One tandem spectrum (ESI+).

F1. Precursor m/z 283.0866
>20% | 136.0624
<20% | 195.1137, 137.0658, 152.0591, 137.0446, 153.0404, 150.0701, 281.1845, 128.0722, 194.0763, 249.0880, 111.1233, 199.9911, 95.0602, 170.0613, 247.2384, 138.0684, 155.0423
Tentative formulas, best first: C11H15N4O3S+ (74% of fragment height). RT 0.6 min.

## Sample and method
Source given for the study: animalia
Acquired on: maXis
Preparation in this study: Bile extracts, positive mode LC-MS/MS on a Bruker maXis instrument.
Material: bile
Method: positive mode LC-MS/MS, maXis
Dataset: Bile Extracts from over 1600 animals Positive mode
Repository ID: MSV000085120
